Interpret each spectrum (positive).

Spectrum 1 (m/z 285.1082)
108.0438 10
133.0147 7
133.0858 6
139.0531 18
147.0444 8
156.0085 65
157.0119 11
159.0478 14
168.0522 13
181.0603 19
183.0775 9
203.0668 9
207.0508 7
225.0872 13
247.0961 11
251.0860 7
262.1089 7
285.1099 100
Ion formula probably C15H18NaO4+. A better scan would help confirm this. RT 3.0 min.

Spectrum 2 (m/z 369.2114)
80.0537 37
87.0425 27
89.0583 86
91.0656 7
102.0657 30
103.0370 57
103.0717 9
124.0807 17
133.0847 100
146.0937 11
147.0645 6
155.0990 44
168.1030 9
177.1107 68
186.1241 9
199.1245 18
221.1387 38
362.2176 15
Likely magnesium adduct ion: MgC15H36NO5Cl+. RT 3.4 min.

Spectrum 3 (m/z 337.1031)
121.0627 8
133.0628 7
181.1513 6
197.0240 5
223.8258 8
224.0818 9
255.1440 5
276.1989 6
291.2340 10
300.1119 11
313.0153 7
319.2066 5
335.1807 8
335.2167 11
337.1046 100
Ion formula probably C18H18NaO5+. A better scan would help confirm this. RT 5.5 min.

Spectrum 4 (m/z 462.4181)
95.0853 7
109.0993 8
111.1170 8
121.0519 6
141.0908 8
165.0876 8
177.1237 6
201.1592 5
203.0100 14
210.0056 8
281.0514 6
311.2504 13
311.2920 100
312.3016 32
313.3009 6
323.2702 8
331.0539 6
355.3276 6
By mass alone: 111.1170 C8H15+, 95.0853 C7H11+. Formula: undetermined. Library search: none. RT 8.2 min.

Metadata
Species: Homo sapiens
Mass spectrometer: maXis impact HD
Preparation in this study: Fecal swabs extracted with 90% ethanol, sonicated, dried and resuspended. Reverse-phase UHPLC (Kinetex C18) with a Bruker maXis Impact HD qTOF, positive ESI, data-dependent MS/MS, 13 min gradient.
Material: stool (fecal swab)
Method: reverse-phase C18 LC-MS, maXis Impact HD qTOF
Extract: 90% ethanol-water
Data set: American Gut Phase 1 - Metabolomics
Keywords: human, stool, fecal, metabolome
